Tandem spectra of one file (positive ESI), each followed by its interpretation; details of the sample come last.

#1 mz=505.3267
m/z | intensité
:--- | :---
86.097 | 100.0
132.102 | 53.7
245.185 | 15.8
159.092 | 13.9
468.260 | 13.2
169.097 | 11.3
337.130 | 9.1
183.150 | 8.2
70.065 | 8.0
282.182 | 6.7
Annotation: Low-mass fragments fit 86.097 C5H12N+, 70.065 C4H8N+. Commonly read as 86.097 (leucine or isoleucine immonium), though other structures fit. Formula candidates: C28H45N2O6+, score 0.13. It comes off at 568 s.

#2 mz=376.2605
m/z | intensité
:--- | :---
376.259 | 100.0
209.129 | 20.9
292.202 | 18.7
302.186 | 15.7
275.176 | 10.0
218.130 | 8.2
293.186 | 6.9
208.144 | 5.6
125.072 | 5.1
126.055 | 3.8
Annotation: [M+H]+ of C21H33N3O3, probably CC(C)(C)C(=O)Nc1cc(NC(=O)C(C)(C)C)cc(NC(=O)C(C)(C)C)c1. Likely class: Benzene and substituted derivatives. It comes off at 571 s.
Annotated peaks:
  125.072 C6H9N2O+
  126.055 C6H8NO2+
  208.144 C11H18N3O+
  209.129 C11H17N2O2+
  275.176 C16H23N2O2+ (*c1cc(NC(=O)C(C)(C)C)cc(NC(=O)C(C)(C)C)c1)
  302.186 C17H24N3O2+ (C4H10O lost)
  376.259 precursor
Structure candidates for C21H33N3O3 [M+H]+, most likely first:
  CC(C)(C)C(=O)Nc1cc(NC(=O)C(C)(C)C)cc(NC(=O)C(C)(C)C)c1: 71%
  other: 29%

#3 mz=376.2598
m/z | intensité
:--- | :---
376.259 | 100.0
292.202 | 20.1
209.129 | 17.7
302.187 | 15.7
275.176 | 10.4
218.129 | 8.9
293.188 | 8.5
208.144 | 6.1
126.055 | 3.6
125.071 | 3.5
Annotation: [M+H]+ of C21H33N3O3, probably CC(C)(C)C(=O)Nc1cc(NC(=O)C(C)(C)C)cc(NC(=O)C(C)(C)C)c1. Likely class: Benzene and substituted derivatives. It comes off at 572 s.
Annotated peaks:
  125.071 C6H9N2O+
  126.055 C6H8NO2+
  208.144 C11H18N3O+
  209.129 C11H17N2O2+
  218.129 C12H16N3O+
  275.176 C16H23N2O2+ (*c1cc(NC(=O)C(C)(C)C)cc(NC(=O)C(C)(C)C)c1)
  302.187 C17H24N3O2+ (C4H10O lost)
  376.259 precursor
Structure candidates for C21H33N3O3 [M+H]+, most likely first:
  CC(C)(C)C(=O)Nc1cc(NC(=O)C(C)(C)C)cc(NC(=O)C(C)(C)C)c1: 71%
  other: 29%

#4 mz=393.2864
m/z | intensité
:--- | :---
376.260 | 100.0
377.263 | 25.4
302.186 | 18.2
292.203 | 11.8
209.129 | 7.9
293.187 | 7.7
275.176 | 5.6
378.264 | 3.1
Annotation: Tentatively CC(C)(C)C(=O)Nc1cc(NC(=O)C(C)(C)C)cc(NC(=O)C(C)(C)C)c1 (C21H33N3O3, [M+NH4]+). Likely class: Benzene and substituted derivatives. It comes off at 573 s.
Annotated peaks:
  209.129 C11H17N2O2+
  275.176 C16H23N2O2+
  292.203 C16H26N3O2+
  293.187 C16H25N2O3+
  376.260 C21H34N3O3+ (NH3 lost)
Structure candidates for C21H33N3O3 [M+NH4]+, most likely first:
  CC(C)(C)C(=O)Nc1cc(NC(=O)C(C)(C)C)cc(NC(=O)C(C)(C)C)c1: 67%
  N-[3,5-bis(2-methylbutanoylamino)phenyl]-2-methylbutanamide, CCC(C)C(=O)Nc1cc(NC(=O)C(C)CC)cc(NC(=O)C(C)CC)c1: 5%
  other: 28%

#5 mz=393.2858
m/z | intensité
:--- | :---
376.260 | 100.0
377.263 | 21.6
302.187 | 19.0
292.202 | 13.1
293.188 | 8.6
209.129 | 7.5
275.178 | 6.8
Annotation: Tentatively CC(C)(C)C(=O)Nc1cc(NC(=O)C(C)(C)C)cc(NC(=O)C(C)(C)C)c1 (C21H33N3O3, [M+NH4]+). Likely class: Benzene and substituted derivatives. It comes off at 574 s.
Annotated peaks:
  209.129 C11H17N2O2+
  275.178 C16H23N2O2+
  292.202 C16H26N3O2+
  376.260 C21H34N3O3+ (NH3 lost)
Structure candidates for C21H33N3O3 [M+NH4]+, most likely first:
  CC(C)(C)C(=O)Nc1cc(NC(=O)C(C)(C)C)cc(NC(=O)C(C)(C)C)c1: 67%
  N-[3,5-bis(2-methylbutanoylamino)phenyl]-2-methylbutanamide, CCC(C)C(=O)Nc1cc(NC(=O)C(C)CC)cc(NC(=O)C(C)CC)c1: 5%
  other: 28%

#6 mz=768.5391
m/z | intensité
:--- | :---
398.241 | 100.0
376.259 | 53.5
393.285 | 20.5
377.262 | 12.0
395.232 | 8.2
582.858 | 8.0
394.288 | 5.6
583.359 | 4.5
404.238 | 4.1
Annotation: Ion formula probably C42H70N7O6+. This ion alone may not settle the call. It comes off at 578 s.
Annotated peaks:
  583.359 C31H47N6O5+

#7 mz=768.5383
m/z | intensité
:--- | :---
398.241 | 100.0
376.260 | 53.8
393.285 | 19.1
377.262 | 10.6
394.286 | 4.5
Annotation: Tentatively CC(C)(C)C(=O)Nc1cc(NC(=O)C(C)(C)C)cc(NC(=O)C(C)(C)C)c1 (C21H33N3O3, [2M+NH4]+). Likely class: Benzene and substituted derivatives. This ion alone may not settle the call. It comes off at 581 s.

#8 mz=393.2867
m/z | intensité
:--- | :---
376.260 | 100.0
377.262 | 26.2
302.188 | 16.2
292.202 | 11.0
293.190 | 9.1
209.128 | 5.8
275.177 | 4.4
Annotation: Tentatively CC(C)(C)C(=O)Nc1cc(NC(=O)C(C)(C)C)cc(NC(=O)C(C)(C)C)c1 (C21H33N3O3, [M+NH4]+). Likely class: Benzene and substituted derivatives. It comes off at 582 s.
Annotated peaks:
  209.128 C11H17N2O2+
  275.177 C16H23N2O2+
  292.202 C16H26N3O2+
  376.260 C21H34N3O3+ (NH3 lost)
Structure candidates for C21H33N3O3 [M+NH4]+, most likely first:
  CC(C)(C)C(=O)Nc1cc(NC(=O)C(C)(C)C)cc(NC(=O)C(C)(C)C)c1: 67%
  N-[3,5-bis(2-methylbutanoylamino)phenyl]-2-methylbutanamide, CCC(C)C(=O)Nc1cc(NC(=O)C(C)CC)cc(NC(=O)C(C)CC)c1: 5%
  other: 28%

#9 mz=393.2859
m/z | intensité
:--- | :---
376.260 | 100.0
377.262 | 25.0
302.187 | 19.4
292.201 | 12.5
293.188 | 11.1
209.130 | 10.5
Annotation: Tentatively CC(C)(C)C(=O)Nc1cc(NC(=O)C(C)(C)C)cc(NC(=O)C(C)(C)C)c1 (C21H33N3O3, [M+NH4]+). Likely class: Benzene and substituted derivatives. It comes off at 583 s.
Annotated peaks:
  292.201 C16H26N3O2+
  376.260 C21H34N3O3+ (NH3 lost)
Structure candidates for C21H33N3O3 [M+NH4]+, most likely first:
  CC(C)(C)C(=O)Nc1cc(NC(=O)C(C)(C)C)cc(NC(=O)C(C)(C)C)c1: 67%
  N-[3,5-bis(2-methylbutanoylamino)phenyl]-2-methylbutanamide, CCC(C)C(=O)Nc1cc(NC(=O)C(C)CC)cc(NC(=O)C(C)CC)c1: 5%
  other: 28%

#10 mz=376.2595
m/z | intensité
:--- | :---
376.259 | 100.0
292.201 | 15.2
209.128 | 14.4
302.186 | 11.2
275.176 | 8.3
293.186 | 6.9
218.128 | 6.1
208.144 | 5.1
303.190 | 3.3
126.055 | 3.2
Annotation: [M+H]+ of C21H33N3O3, probably CC(C)(C)C(=O)Nc1cc(NC(=O)C(C)(C)C)cc(NC(=O)C(C)(C)C)c1. Likely class: Benzene and substituted derivatives. It comes off at 586 s.
Annotated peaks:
  126.055 C6H8NO2+
  208.144 C11H18N3O+
  209.128 C11H17N2O2+
  218.128 C12H16N3O+
  275.176 C16H23N2O2+ (*c1cc(NC(=O)C(C)(C)C)cc(NC(=O)C(C)(C)C)c1)
  292.201 C16H26N3O2+ (*Nc1cc(NC(=O)C(C)(C)C)cc(NC(=O)C(C)(C)C)c1)
  302.186 C17H24N3O2+ (C4H10O lost)
  376.259 precursor
Structure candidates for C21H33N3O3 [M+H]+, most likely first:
  CC(C)(C)C(=O)Nc1cc(NC(=O)C(C)(C)C)cc(NC(=O)C(C)(C)C)c1: 71%
  other: 29%

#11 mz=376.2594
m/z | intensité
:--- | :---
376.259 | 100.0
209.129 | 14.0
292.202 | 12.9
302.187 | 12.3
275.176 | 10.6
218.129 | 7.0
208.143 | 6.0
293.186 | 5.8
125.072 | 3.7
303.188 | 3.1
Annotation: [M+H]+ of C21H33N3O3, probably CC(C)(C)C(=O)Nc1cc(NC(=O)C(C)(C)C)cc(NC(=O)C(C)(C)C)c1. Likely class: Benzene and substituted derivatives. It comes off at 587 s.
Annotated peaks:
  125.072 C6H9N2O+
  208.143 C11H18N3O+
  209.129 C11H17N2O2+
  218.129 C12H16N3O+
  275.176 C16H23N2O2+ (*c1cc(NC(=O)C(C)(C)C)cc(NC(=O)C(C)(C)C)c1)
  302.187 C17H24N3O2+ (C4H10O lost)
  376.259 precursor
Structure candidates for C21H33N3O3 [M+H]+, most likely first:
  CC(C)(C)C(=O)Nc1cc(NC(=O)C(C)(C)C)cc(NC(=O)C(C)(C)C)c1: 70%
  other: 30%

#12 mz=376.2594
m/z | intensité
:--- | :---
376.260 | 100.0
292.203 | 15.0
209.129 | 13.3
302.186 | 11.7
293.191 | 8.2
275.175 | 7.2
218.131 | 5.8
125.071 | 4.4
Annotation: Tentatively CC(C)(C)C(=O)Nc1cc(NC(=O)C(C)(C)C)cc(NC(=O)C(C)(C)C)c1 (C21H33N3O3, [M+H]+). Likely class: Benzene and substituted derivatives. It comes off at 589 s.
Annotated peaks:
  125.071 C6H9N2O+
  209.129 C11H17N2O2+
  275.175 C16H23N2O2+
  302.186 C17H24N3O2+ (C4H10O lost)
  376.260 precursor
Structure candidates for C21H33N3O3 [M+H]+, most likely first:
  CC(C)(C)C(=O)Nc1cc(NC(=O)C(C)(C)C)cc(NC(=O)C(C)(C)C)c1: 69%
  other: 31%

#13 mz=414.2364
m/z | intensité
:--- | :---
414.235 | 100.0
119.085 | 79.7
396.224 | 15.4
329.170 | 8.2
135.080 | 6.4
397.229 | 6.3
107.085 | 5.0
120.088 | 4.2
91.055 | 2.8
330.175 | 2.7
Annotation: Precursor loses H2O to 396.224. It comes off at 654 s.

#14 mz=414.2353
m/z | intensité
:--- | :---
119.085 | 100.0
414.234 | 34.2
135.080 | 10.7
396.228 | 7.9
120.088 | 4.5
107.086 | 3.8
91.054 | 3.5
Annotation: Formula candidates: C23H32N3O4+, score 0.32. It comes off at 656 s.

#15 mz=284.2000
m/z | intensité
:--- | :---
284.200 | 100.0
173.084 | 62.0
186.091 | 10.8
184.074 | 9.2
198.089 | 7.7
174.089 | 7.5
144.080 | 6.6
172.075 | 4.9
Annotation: Tentatively 3-methyl-2-[(E)-non-2-enyl]-1H-quinolin-4-one, CCCCCCC=CCc1[nH]c2ccccc2c(=O)c1C (C19H25NO, [M+H]+). Likely class: Quinolines and derivatives. It comes off at 667 s.
Annotated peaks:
  144.080 C10H10N+
  172.075 C11H10NO+
  184.074 C12H10NO+
  186.091 C12H12NO+ (C7H14 lost)
  198.089 C13H12NO+ (C6H14 lost)
  284.200 precursor
Structure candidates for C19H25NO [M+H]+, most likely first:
  3-methyl-2-[(E)-non-2-enyl]-1H-quinolin-4-one, CCCCCCC=CCc1[nH]c2ccccc2c(=O)c1C: 62%
  2-methyl-3-[(Z)-non-2-enyl]-1H-quinolin-4-one, CCCCCCC=CCc1c(C)[nH]c2ccccc2c1=O: 6%
  other: 32%

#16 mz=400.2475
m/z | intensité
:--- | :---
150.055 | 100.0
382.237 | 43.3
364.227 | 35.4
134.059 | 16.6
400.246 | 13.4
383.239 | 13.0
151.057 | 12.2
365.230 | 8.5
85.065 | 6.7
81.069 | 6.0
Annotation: C24H34NO4+; most likely C24H33NO4 as [M+H]+. No structure assigned. It comes off at 667 s.
Annotated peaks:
  81.069 C6H9+
  85.065 C5H9O+
  134.059 C8H8NO+
  150.055 C8H8NO2+
  364.227 C24H30NO2+ (2 H2O lost)
  382.237 C24H32NO3+ (H2O lost)
  400.246 precursor
Structure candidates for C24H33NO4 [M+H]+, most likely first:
  CC(=CCCC(C)=CCc1cc(C(=O)O)ccc1N)CCC=C(C)CCC(=O)O (in silico): 17%
  other: 83%

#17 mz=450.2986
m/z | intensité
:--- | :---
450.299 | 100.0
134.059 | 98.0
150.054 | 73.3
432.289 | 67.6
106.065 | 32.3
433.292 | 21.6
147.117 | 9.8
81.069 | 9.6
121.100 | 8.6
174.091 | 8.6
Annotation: Ion formula probably C29H40NO3+. It comes off at 795 s.
Annotated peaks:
  81.069 C6H9+
  106.065 C7H8N+
  121.100 C9H13+
  134.059 C8H8NO+
  147.117 C11H15+
  150.054 C8H8NO2+
  174.091 C11H12NO+
  432.289 C29H38NO2+ (H2O lost)
  450.299 precursor

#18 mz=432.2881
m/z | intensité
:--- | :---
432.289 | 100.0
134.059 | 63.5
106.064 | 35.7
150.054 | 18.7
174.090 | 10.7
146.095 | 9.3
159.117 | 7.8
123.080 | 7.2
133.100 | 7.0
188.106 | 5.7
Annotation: Formula candidates: C29H38NO2+, score 0.78; C21H42N3O4S+, score 0.15. If right, neutral C29H37NO2, [M+H]+. Under C29H38NO2+: main product ions: 188.106 C12H14NO+, 174.090 C11H12NO+, 159.117 C12H15+, 150.054 C8H8NO2+, 146.095 C10H12N+, 134.059 C8H8NO+, 133.100 C10H13+, 123.080 C8H11O+, 106.064 C7H8N+. It comes off at 795 s.

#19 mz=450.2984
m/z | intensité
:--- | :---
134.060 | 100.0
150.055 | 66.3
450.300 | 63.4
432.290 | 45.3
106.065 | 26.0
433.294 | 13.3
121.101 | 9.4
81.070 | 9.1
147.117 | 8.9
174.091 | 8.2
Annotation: Ion formula probably C29H40NO3+. It comes off at 796 s.
Annotated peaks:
  81.070 C6H9+
  106.065 C7H8N+
  121.101 C9H13+
  134.060 C8H8NO+
  147.117 C11H15+
  150.055 C8H8NO2+
  174.091 C11H12NO+
  432.290 C29H38NO2+ (H2O lost)
  450.300 precursor

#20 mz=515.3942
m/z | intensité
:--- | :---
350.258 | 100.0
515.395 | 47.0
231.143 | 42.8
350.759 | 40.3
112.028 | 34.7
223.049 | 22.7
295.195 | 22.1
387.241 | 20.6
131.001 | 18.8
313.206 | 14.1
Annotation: No confident match or formula. It comes off at 885 s.

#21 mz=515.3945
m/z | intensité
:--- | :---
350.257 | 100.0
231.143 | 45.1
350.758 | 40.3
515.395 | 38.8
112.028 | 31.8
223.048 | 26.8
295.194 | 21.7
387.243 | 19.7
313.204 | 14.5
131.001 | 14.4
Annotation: No annotation. It comes off at 888 s.

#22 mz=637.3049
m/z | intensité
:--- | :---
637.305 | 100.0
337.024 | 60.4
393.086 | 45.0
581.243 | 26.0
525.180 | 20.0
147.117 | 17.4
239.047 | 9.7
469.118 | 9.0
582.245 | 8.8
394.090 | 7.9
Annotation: Ion formula probably C33H51O8P2+. It comes off at 951 s.
Annotated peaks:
  147.117 C11H15+
  393.086 C15H23O8P2+
  469.118 C21H27O8P2+
  525.180 C25H35O8P2+
  581.243 C29H43O8P2+ (C4H8 lost)
  637.305 precursor
Structure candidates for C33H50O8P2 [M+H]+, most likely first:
  CC(C)(C)c1ccc(OP2(=O)OCC3(CO2)COP(=O)(Oc2ccc(C(C)(C)C)cc2C(C)(C)C)OC3)c(C(C)(C)C)c1: 47%
  other: 53%

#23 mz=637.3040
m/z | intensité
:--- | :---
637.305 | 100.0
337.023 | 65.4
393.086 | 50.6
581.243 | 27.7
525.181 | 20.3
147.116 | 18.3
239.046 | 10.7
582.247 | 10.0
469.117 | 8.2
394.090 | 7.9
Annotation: Ion formula probably C33H51O8P2+. It comes off at 951 s.
Annotated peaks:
  147.116 C11H15+
  393.086 C15H23O8P2+
  469.117 C21H27O8P2+
  525.181 C25H35O8P2+
  581.243 C29H43O8P2+ (C4H8 lost)
  637.305 precursor
Structure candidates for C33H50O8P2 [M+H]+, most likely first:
  CC(C)(C)c1ccc(OP2(=O)OCC3(CO2)COP(=O)(Oc2ccc(C(C)(C)C)cc2C(C)(C)C)OC3)c(C(C)(C)C)c1: 47%
  other: 53%

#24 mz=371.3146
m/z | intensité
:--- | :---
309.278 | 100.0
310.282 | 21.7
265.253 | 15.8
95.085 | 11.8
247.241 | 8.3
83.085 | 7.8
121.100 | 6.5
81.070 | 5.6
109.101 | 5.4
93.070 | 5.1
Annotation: Tentatively 2-(2-hydroxyethoxy)ethyl (Z)-octadec-9-enoate, CCCCCCCCC=CCCCCCCCC(=O)OCCOCCO or a related isomer (C22H42O4, [M+H]+). Likely class: Fatty Acyls. It comes off at 979 s.
Annotated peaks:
  81.070 C6H9+
  83.085 C6H11+
  93.070 C7H9+
  95.085 C7H11+
  109.101 C8H13+
  121.100 C9H13+
  265.253 C18H33O+
  309.278 C20H37O2+ (C2H6O2 lost)
Structure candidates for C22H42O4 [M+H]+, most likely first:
  2-(2-hydroxyethoxy)ethyl (Z)-octadec-9-enoate, CCCCCCCCC=CCCCCCCCC(=O)OCCOCCO: 57%
  other: 43%

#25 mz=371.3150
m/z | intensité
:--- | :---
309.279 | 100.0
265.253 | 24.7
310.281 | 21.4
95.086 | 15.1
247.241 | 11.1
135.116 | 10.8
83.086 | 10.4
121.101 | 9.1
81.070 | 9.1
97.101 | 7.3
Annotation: Tentatively 2-(2-hydroxyethoxy)ethyl (Z)-octadec-9-enoate, CCCCCCCCC=CCCCCCCCC(=O)OCCOCCO or a related isomer (C22H42O4, [M+H]+). Likely class: Fatty Acyls. It comes off at 982 s.
Annotated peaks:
  81.070 C6H9+
  83.086 C6H11+
  95.086 C7H11+
  97.101 C7H13+
  121.101 C9H13+
  135.116 C10H15+
  265.253 C18H33O+
  309.279 C20H37O2+ (C2H6O2 lost)
Structure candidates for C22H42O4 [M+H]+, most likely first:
  2-(2-hydroxyethoxy)ethyl (Z)-octadec-9-enoate, CCCCCCCCC=CCCCCCCCC(=O)OCCOCCO: 57%
  other: 43%

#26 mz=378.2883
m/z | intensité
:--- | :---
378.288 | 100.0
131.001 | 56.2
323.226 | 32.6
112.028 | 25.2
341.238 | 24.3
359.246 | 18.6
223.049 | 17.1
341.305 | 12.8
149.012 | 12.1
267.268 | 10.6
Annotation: Unknown. It comes off at 984 s.

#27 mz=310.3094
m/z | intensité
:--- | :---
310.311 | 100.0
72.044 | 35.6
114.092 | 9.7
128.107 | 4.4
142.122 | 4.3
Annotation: Likely the lipid FA 18:1 amide of dimethylamine (C20H39NO, [M+H]+). It comes off at 1003 s.
Annotated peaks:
  72.044 C3H6NO+
  114.092 C6H12NO+
  128.107 C7H14NO+
  142.122 C8H16NO+
  310.311 precursor

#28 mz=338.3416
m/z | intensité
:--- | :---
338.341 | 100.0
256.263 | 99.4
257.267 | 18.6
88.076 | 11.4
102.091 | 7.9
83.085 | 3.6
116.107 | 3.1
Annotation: Likely N-cyclohexylhexadecanamide, CCCCCCCCCCCCCCCC(=O)NC1CCCCC1 or a close isomer (C22H43NO, [M+H]+). Likely class: Fatty Acyls. It comes off at 1050 s.
Annotated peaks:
  88.076 C4H10NO+
  102.091 C5H12NO+
  256.263 C16H34NO+ (C6H10 lost)
  338.341 precursor
Structure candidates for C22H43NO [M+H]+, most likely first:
  N-cyclohexylhexadecanamide, CCCCCCCCCCCCCCCC(=O)NC1CCCCC1: 75%
  other: 25%

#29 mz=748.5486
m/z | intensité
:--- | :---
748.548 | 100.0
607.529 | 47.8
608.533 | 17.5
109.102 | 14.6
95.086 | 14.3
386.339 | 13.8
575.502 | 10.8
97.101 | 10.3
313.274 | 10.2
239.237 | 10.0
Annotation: C40H79NO9P+; most likely C40H78NO9P as [M+H]+. No structure assigned. Likely class: Glycerophospholipids. It comes off at 1071 s.
Annotated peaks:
  95.086 C7H11+
  97.101 C7H13+
  109.102 C8H13+
  239.237 C16H31O+
  313.274 C19H37O3+
  386.339 C26H44NO+
  575.502 C37H67O4+
  607.529 C38H71O5+
  748.548 precursor

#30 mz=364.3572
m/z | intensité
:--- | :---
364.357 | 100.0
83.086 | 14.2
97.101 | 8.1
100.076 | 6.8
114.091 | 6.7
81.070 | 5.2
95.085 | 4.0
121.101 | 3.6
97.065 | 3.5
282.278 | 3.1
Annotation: C24H46NO+; most likely C24H45NO as [M+H]+. No structure assigned. It comes off at 1079 s.
Annotated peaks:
  81.070 C6H9+
  83.086 C6H11+
  95.085 C7H11+
  97.065 C6H9O+
  97.101 C7H13+
  100.076 C5H10NO+
  114.091 C6H12NO+
  121.101 C9H13+
  282.278 C18H36NO+ (C6H10 lost)
  364.357 precursor

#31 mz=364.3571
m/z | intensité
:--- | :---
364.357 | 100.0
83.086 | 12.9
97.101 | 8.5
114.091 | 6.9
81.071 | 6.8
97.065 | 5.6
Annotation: Ion formula probably C24H46NO+. It comes off at 1080 s.
Annotated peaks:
  81.071 C6H9+
  83.086 C6H11+
  97.065 C6H9O+
  97.101 C7H13+
  114.091 C6H12NO+
  364.357 precursor

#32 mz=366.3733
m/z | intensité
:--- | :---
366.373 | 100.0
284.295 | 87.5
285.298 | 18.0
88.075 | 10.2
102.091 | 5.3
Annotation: Likely N-cyclohexyloctadecanamide, CCCCCCCCCCCCCCCCCC(=O)NC1CCCCC1 or a close isomer (C24H47NO, [M+H]+). Likely class: Fatty Acyls. It comes off at 1128 s.
Annotated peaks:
  88.075 C4H10NO+
  102.091 C5H12NO+
  284.295 C18H38NO+ (C6H10 lost)
  366.373 precursor
Structure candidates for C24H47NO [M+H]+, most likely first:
  N-cyclohexyloctadecanamide, CCCCCCCCCCCCCCCCCC(=O)NC1CCCCC1: 78%
  other: 22%

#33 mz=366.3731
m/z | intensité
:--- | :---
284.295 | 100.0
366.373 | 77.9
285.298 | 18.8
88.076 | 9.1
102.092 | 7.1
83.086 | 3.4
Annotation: Likely N-cyclohexyloctadecanamide, CCCCCCCCCCCCCCCCCC(=O)NC1CCCCC1 or a close isomer (C24H47NO, [M+H]+). Likely class: Fatty Acyls. It comes off at 1129 s.
Annotated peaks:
  88.076 C4H10NO+
  102.092 C5H12NO+
  284.295 C18H38NO+ (C6H10 lost)
  366.373 precursor
Structure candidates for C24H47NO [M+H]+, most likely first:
  N-cyclohexyloctadecanamide, CCCCCCCCCCCCCCCCCC(=O)NC1CCCCC1: 78%
  other: 22%

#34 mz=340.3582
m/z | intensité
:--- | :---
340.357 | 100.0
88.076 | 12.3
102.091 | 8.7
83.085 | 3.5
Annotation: Tentatively Docosanamide, CCCCCCCCCCCCCCCCCCCCCC(N)=O or a related isomer (C22H45NO, [M+H]+). Likely class: Fatty Acyls. It comes off at 1149 s.
Annotated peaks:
  83.085 C6H11+
  88.076 C4H10NO+
  102.091 C5H12NO+
  340.357 precursor
Structure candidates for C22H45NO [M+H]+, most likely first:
  Docosanamide, CCCCCCCCCCCCCCCCCCCCCC(N)=O: 67%
  amylamine-C17:0, CCCCCCCCCCCCCCCCC(=O)NCCCCC: 3%
  other: 30%

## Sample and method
Source: Burkholderia
Mass spectrometer: impact
Medium: LB
Extract: solid-phase extraction
Strain: Burkholderia thailandensis E264
Time: 24 h
Study: Burkholderia trimethoprim LB
Tags: Burkholderia, Trimethoprim
